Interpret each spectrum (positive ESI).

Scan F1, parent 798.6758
m/z 184.011 (rel. 324); 618.561 (rel. 153) C36H76NO6+; 657.586 (rel. 406); 739.619 (rel. 82); 780.664 (rel. 1000) C47H90NO7+ loss of H2O
Interpretation: Probably HexCer 41:1;O2, C47H91NO8, as [M+H]+. Observed at 61.9 min.

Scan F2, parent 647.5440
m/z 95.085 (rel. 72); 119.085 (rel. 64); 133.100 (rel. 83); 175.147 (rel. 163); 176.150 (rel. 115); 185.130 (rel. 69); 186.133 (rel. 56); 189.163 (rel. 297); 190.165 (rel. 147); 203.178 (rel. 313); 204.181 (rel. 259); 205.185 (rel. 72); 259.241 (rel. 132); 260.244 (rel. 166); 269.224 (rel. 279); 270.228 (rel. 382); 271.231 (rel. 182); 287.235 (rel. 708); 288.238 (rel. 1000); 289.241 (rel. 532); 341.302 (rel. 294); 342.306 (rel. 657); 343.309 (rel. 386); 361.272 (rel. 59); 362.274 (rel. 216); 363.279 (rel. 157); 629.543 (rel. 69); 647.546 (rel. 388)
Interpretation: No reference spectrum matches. Formula: undetermined. Small ions: 133.100 C10H13+, 119.085 C9H11+, 95.085 C7H11+. Observed at 61.0 min.

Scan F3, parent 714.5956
m/z 339.289 (rel. 103) C24H37N+•; 341.257 (rel. 49); 367.267 (rel. 62); 393.325 (rel. 96); 415.281 (rel. 48) C26H39O4+; 679.641 (rel. 144); 697.573 (rel. 1000) C45H77O5+ loss of NH3
Interpretation: Best ion formula, uncertain: C45H80NO5+. Observed at 61.6 min.

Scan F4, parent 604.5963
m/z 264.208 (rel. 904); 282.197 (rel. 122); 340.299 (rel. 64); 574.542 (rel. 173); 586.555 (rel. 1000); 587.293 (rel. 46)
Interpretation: The ion is C40H78NO2+. This scan alone may not settle the call. Much of the strong signal is not assigned to this ion. Observed at 60.7 min.

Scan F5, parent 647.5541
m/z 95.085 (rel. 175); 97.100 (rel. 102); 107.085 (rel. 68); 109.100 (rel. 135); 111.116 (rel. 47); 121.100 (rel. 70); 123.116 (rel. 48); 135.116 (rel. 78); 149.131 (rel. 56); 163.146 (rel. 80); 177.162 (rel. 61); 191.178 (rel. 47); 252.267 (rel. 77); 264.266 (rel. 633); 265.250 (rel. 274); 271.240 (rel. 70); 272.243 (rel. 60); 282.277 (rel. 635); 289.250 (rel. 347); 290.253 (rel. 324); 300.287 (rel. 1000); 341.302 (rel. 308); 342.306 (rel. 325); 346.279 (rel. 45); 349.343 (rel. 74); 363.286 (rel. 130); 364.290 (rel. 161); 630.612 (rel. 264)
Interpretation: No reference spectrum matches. Formula: undetermined. Small ions: 149.131 C11H17+, 135.116 C10H15+, 121.100 C9H13+, 109.100 C8H13+, 107.085 C8H11+, 97.100 C7H13+, 95.085 C7H11+. Observed at 62.1 min.

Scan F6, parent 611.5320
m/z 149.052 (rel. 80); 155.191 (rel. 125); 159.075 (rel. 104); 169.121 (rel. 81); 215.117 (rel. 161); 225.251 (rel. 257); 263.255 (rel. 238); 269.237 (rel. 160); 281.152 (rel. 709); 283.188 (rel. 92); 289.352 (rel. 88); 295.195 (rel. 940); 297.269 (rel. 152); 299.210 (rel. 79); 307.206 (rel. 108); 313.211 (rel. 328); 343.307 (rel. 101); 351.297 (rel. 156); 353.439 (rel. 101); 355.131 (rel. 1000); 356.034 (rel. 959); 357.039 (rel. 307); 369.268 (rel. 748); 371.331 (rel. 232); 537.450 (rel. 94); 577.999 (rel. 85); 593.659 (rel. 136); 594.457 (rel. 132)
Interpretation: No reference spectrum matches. Formula: undetermined. Small ions: 169.121 C10H17O2+, 159.075 C6H11N2O3+. Observed at 61.1 min.

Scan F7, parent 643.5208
m/z 95.085 (rel. 33) C7H11+; 97.031 (rel. 19); 97.101 (rel. 22) C7H13+; 109.101 (rel. 33) C8H13+; 111.117 (rel. 19) C8H15+; 121.993 (rel. 21); 135.935 (rel. 24); 171.825 (rel. 17); 285.906 (rel. 23); 312.386 (rel. 20); 337.271 (rel. 205) C21H37O3+; 341.302 (rel. 187) C21H41O3+; 358.243 (rel. 21); 359.252 (rel. 105) C21H36NaO3+; 363.286 (rel. 26); 438.877 (rel. 20); 458.728 (rel. 21); 496.789 (rel. 19); 550.893 (rel. 22); 579.596 (rel. 35); 637.575 (rel. 17); 643.521 (rel. 1000) C39H72NaO5+ (precursor)
Interpretation: Best ion formula, uncertain: C39H72NaO5+. Observed at 61.4 min.

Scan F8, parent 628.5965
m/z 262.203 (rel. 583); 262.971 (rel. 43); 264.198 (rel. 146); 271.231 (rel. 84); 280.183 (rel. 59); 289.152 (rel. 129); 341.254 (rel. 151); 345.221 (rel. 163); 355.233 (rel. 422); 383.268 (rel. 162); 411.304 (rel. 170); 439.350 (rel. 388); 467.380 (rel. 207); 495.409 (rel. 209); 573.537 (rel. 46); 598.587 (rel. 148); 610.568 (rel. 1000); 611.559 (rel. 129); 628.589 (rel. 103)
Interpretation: The ion is C42H78NO2+. This scan alone may not settle the call. Much of the strong signal is not assigned to this ion. Observed at 62.0 min.

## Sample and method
Source: Mus musculus
Sample metadata: material: lung; method: LC-MS/MS lipidomics, HSS T3 column, Velos Orbitrap, positive mode; strain: C57BL/6J
Study: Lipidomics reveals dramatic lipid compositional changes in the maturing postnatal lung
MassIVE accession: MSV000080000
